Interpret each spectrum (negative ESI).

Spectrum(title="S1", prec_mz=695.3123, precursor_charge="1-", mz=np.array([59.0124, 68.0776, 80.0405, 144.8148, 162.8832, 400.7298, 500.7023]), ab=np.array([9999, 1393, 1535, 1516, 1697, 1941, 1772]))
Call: Candidate ion formulas, none certain: C25H52N4O16P-, score 0.35. Elutes at 2.6 min.

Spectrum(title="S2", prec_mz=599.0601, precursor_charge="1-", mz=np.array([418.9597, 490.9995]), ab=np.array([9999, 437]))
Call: Reads as inorganic or metal-containing ion. Elutes at 2.7 min.

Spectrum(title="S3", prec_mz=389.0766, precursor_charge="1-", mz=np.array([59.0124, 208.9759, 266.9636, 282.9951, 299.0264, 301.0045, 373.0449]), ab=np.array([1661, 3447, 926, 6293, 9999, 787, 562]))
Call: Candidate ion formulas, none certain: C13H17N4O8S-, score 0.08. Elutes at 2.7 min.

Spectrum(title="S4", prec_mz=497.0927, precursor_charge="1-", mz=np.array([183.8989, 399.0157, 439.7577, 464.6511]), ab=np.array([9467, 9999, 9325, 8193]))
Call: Reads as inorganic or metal-containing ion. Elutes at 2.7 min.

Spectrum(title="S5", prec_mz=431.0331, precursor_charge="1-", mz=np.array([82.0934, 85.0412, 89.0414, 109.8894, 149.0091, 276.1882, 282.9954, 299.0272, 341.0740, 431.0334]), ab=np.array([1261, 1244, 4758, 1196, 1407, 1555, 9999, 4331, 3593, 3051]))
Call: Fragments with one fitting formula: 85.0412 C3H5N2O-. Candidate ion formulas, none certain: C23H12FN2O2S2-, score 0.33. Elutes at 2.7 min.

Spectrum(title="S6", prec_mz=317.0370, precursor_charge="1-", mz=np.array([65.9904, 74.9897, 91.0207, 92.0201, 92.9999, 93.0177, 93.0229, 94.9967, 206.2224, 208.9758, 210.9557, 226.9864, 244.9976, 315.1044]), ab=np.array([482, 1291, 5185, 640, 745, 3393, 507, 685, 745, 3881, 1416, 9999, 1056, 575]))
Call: Reads as inorganic or metal-containing ion. Elutes at 2.8 min.

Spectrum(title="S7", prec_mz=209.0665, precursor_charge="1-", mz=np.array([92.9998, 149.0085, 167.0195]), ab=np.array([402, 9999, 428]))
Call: Candidate ion formulas, none certain: C6H8F3N4O-, score 0.83. The first would be C6H9F3N4O as [M-H]-. Elutes at 2.8 min.

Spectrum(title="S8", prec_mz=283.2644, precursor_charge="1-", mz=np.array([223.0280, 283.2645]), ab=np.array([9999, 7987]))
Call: Best ion formula, uncertain: C18H35O2-. Some main peaks are unassigned, so the spectrum may be mixed. Elutes at 2.9 min.

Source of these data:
Sample origin: Homo sapiens
Instrument: Thermo Scientific Q Exactive Orbitrap
Treatment: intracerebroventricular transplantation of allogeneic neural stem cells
Time: 1 month after transplantation
Method: lipidomics negative mode
Material: cerebrospinal fluid
Clinical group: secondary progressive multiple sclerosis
Sample metadata: time group: FU1
Title: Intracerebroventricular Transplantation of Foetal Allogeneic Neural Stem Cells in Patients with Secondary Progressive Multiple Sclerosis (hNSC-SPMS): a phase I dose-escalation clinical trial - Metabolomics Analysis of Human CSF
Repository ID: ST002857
